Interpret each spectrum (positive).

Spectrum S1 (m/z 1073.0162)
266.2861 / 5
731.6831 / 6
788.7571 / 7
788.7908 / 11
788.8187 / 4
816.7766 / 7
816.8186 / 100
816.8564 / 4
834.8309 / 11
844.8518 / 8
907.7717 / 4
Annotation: Ion formula probably C69H134NO6+. Confidence 0.56. tR 11.7 min.
Assigned peaks: 266.2861: C18H36N+; 788.7908: C52H102NO3+; 788.8187: C53H106NO2+; 816.8186: C54H106NO3+; 816.8564: C55H110NO2+; 834.8309: C54H108NO4+; 844.8518: C56H110NO3+

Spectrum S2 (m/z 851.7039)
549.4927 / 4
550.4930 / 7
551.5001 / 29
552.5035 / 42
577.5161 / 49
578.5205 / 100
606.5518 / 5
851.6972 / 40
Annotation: Ion formula probably C53H96NaO6+. This ion alone may not settle the call. tR 11.3 min.

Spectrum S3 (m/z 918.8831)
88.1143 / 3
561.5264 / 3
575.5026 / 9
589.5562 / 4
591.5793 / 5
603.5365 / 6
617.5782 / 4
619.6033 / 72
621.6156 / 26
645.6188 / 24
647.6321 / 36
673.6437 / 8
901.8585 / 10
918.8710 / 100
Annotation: Ion formula probably C59H116NO5+. tR 11.4 min.
Assigned peaks: 561.5264: C37H69O3+; 589.5562: C39H73O3+; 619.6033: C41H79O3+; 621.6156: C41H81O3+; 645.6188: C43H81O3+; 647.6321: C43H83O3+; 901.8585: C59H113O5+ (NH3 lost)

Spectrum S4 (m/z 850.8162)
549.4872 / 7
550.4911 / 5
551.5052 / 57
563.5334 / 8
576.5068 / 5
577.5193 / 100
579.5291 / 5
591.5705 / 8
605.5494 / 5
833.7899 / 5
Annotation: Ion formula probably C54H108NO5+. tR 11.0 min.

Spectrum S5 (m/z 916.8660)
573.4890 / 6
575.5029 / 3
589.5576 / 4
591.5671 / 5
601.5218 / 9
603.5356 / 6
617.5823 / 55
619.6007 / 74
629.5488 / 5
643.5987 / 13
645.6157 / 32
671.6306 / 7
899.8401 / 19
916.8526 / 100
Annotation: C59H114NO5+; most likely C59H110O5 as [M+NH4]+. No structure assigned. Likely class: Glycerolipids. This scan alone may not settle the call. Confidence 0.73. tR 11.2 min.
Assigned peaks: 575.5029: C37H67O4+; 589.5576: C39H73O3+; 603.5356: C39H71O4+; 619.6007: C41H79O3+; 645.6157: C43H81O3+; 899.8401: C59H111O5+ (NH3 lost)

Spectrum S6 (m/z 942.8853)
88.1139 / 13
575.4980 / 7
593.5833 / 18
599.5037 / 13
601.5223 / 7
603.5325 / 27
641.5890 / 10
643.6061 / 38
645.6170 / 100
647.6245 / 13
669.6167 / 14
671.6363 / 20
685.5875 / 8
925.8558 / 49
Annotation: Ion formula probably C61H116NO5+. tR 11.2 min.
Assigned peaks: 601.5223: C39H69O4+; 603.5325: C39H71O4+; 641.5890: C43H77O3+; 643.6061: C43H79O3+; 645.6170: C43H81O3+; 669.6167: C45H81O3+; 671.6363: C45H83O3+; 925.8558: C61H113O5+ (NH3 lost)

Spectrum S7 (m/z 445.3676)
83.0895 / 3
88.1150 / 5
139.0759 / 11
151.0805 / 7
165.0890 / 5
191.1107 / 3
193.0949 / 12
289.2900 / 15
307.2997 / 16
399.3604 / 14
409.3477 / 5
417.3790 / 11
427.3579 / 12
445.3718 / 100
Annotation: Composition C29H49O3+; not identified further. tR 11.4 min.

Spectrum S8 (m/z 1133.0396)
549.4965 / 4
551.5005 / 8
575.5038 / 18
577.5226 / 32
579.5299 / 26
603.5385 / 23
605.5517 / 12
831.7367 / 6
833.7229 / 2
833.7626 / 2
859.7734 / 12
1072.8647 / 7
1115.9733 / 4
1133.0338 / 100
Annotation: Formula: undetermined. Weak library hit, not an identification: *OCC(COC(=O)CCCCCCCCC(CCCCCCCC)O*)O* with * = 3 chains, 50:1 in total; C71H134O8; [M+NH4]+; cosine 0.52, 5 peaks. tR 11.5 min.

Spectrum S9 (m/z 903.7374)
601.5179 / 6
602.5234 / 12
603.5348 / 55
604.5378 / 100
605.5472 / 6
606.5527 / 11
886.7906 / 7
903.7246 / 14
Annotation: Ion formula probably C57H100NaO6+. tR 11.6 min.
Assigned peaks: 605.5472: C37H74NaO4+

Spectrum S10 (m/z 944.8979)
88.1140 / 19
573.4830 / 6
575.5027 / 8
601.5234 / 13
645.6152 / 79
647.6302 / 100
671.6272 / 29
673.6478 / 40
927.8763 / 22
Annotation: Ion formula probably C61H118NO5+. This scan alone may not settle the call. tR 11.5 min.

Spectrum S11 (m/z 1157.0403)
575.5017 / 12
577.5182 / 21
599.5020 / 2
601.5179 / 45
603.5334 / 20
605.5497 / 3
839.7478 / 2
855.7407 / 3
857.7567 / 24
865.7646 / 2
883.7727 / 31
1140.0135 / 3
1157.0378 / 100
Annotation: C73H138NO8+; most likely C73H134O8 as [M+NH4]+. No structure assigned. tR 11.3 min.

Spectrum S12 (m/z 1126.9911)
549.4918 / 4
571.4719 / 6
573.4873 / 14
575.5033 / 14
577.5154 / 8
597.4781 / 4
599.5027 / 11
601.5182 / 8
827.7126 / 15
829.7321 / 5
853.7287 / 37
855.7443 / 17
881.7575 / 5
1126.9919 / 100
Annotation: Ion formula probably C71H132NO8+. Likely class: Glycerolipids. Confidence 0.67. tR 11.0 min.
Assigned peaks: 827.7126: C53H95O6+; 829.7321: C53H97O6+; 853.7287: C55H97O6+; 855.7443: C55H99O6+; 881.7575: C57H101O6+; 1126.9919: C71H132NO8+ precursor

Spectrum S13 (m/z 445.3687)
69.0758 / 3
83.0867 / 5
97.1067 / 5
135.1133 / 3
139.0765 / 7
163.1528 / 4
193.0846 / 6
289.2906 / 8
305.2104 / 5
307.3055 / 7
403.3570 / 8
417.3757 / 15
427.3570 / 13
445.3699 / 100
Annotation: Ion formula probably C29H49O3+. Confidence 0.54. tR 10.9 min.
Assigned peaks: 83.0867: C6H11+; 139.0765: C8H11O2+; 289.2906: C21H37+; 305.2104: C19H29O3+; 403.3570: C27H47O2+ (C2H2O lost); 417.3757: C28H49O2+ (CO lost); 427.3570: C29H47O2+ (H2O lost); 445.3699: C29H49O3+ precursor

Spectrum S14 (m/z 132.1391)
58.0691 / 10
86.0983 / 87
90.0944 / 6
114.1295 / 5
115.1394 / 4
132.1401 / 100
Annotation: Ion formula probably C7H18NO+. The call may need more than this one scan. tR 11.7 min.

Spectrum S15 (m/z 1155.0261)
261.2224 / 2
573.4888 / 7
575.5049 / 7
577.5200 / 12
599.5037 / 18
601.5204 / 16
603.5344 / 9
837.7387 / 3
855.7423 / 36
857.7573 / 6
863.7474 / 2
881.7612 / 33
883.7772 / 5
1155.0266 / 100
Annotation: [M+NH4]+ of C73H132O8; a weak lead is CCCCCC=CCC=CCCCCCCCC(=O)OCC(COC(=O)CCCCCCCC=CCC=CCCCCC)OC(=O)CCCCCC(CCCCCCCCCCC)OC(=O)CCCCCCCCCCCCCCC or something close to it. Likely class: Glycerolipids. Confidence 0.53. tR 11.2 min.
Candidates for C73H132O8 [M+NH4]+, with the chance of each: CCCCCC=CCC=CCCCCCCCC(=O)OCC(COC(=O)CCCCCCCC=CCC=CCCCCC)OC(=O)CCCCCCCC(CCCCCCCCC)OC(=O)CCCCCCCCCCCCCCC, p=22%; CCCCCC=CCC=CCCCCCCCC(=O)OCC(COC(=O)CCCCCCCC=CCC=CCCCCC)OC(=O)CCCCCC(CCCCCCCCCCC)OC(=O)CCCCCCCCCCCCCCC, p=18%; CCCCCC=CCC=CCCCCCCCC(=O)OCC(COC(=O)CCCCCCCC=CCC=CCCCCC)OC(=O)CCCC(CCCCCCCCCCCCC)OC(=O)CCCCCCCCCCCCCCC, p=13%; not listed, p=47%
Assigned peaks: 261.2224: C18H29O+; 837.7387: C55H97O5+; 855.7423: C55H99O6+; 857.7573: C55H101O6+; 881.7612: C57H101O6+; 883.7772: C57H103O6+; 1155.0266: C73H136NO8+ precursor

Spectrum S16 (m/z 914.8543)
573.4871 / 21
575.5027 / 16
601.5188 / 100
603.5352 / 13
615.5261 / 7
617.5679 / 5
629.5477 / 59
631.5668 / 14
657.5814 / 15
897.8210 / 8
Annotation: Ion formula probably C59H112NO5+. tR 11.1 min.
Assigned peaks: 573.4871: C37H65O4+; 575.5027: C37H67O4+; 601.5188: C39H69O4+; 603.5352: C39H71O4+; 631.5668: C41H75O4+; 657.5814: C43H77O4+

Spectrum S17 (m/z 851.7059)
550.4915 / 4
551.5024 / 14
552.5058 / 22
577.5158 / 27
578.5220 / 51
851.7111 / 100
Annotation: Ion formula probably C53H96NaO6+. This ion alone may not settle the call. tR 11.9 min.

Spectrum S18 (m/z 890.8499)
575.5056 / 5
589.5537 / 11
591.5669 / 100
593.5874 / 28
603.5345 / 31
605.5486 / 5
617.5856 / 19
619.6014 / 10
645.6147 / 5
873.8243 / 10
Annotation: Ion formula probably C57H112NO5+. This ion alone may not settle the call. tR 11.2 min.

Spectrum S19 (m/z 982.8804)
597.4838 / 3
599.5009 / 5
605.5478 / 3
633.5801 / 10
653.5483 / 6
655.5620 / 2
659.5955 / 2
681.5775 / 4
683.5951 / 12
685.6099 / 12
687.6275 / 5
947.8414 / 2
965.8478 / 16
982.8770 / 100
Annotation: Composition C63H116NO6+; not identified further. tR 10.9 min.

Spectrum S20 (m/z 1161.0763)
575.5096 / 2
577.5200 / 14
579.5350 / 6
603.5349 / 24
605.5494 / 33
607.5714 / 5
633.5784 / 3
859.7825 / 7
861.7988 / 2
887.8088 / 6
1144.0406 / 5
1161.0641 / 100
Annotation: Ion formula probably C73H142NO8+. tR 11.7 min.

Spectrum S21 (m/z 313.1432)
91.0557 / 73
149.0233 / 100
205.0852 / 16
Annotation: Likely Benzyl butyl phthalate, CCCCOC(=O)c1ccccc1C(=O)OCc1ccccc1 or a close isomer (C19H20O4, [M+H]+). Likely class: Benzene and substituted derivatives. Confidence 0.81. tR 11.4 min.
Candidates for C19H20O4 [M+H]+, with the chance of each: Benzyl butyl phthalate, CCCCOC(=O)c1ccccc1C(=O)OCc1ccccc1, p=45%; not listed, p=55%
Assigned peaks: 149.0233: C8H5O3+; 205.0852: C12H13O3+

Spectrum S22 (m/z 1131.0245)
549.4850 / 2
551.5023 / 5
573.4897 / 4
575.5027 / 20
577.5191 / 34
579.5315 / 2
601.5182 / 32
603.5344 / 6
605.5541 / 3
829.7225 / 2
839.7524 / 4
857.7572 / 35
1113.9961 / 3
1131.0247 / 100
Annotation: C71H136NO8+; most likely C71H132O8 as [M+NH4]+. No structure assigned. tR 11.3 min.

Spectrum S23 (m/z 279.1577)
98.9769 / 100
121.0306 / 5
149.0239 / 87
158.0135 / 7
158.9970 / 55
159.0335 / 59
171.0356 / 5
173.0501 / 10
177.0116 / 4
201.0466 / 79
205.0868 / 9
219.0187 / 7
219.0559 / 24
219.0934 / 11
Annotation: Probably not a sample metabolite as such: calcium adduct ion, CaC10H27N2O4+. Confidence 0.73. tR 11.9 min.

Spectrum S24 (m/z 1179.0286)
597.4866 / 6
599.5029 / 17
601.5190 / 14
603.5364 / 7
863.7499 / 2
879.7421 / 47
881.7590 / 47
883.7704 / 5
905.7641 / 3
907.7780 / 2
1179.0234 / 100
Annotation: Ion formula probably C75H136NO8+. Confidence 0.66. tR 11.0 min.
Candidates for C75H132O8 [M+NH4]+, with the chance of each: CCC=CCC=CCC=CCCCCCCCC(=O)OC(COC(=O)CCCCCCCC=CCC=CCCCCC)COC(=O)CCCCCC(CCCCCCCCCCC)OC(=O)CCCCCCCC=CCCCCCCCC (in silico), p=11%; not listed, p=89%
Assigned peaks: 863.7499: C57H99O5+; 879.7421: C57H99O6+; 881.7590: C57H101O6+; 905.7641: C59H101O6+; 907.7780: C59H103O6+; 1179.0234: C75H136NO8+ precursor

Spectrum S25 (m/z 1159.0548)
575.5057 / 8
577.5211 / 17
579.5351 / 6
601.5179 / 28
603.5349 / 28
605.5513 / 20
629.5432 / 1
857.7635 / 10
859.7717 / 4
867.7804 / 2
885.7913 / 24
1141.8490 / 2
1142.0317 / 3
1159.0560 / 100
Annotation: Composition C73H140NO8+; not identified further. tR 11.5 min.

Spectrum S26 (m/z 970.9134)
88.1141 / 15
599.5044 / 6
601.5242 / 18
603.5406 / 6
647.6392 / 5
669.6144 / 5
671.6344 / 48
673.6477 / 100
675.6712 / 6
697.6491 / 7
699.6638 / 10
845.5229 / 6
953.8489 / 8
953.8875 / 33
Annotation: Ion formula probably C63H120NO5+. tR 11.5 min.
Assigned peaks: 601.5242: C39H69O4+; 647.6392: C43H83O3+; 671.6344: C45H83O3+; 673.6477: C45H85O3+; 697.6491: C47H85O3+; 699.6638: C47H87O3+; 953.8875: C63H117O5+ (NH3 lost)

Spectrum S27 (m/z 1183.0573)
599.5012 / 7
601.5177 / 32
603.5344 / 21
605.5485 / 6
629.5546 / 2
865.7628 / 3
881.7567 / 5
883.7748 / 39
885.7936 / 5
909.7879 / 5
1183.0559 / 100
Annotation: C75H140NO8+; most likely C75H136O8 as [M+NH4]+. No structure assigned. tR 11.3 min.

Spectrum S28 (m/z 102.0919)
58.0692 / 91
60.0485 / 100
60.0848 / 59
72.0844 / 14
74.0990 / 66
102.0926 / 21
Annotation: Ion formula probably C5H12NO+. tR 11.6 min.

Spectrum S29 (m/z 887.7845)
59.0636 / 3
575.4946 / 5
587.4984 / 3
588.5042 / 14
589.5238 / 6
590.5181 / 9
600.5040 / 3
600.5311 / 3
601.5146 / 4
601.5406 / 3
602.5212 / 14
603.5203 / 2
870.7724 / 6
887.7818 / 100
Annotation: Ion formula probably C56H104NO6+. What was isolated is the M+1 isotope of that ion. tR 11.6 min.

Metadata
Method: positive ion mode
Run type: pooled QC
Data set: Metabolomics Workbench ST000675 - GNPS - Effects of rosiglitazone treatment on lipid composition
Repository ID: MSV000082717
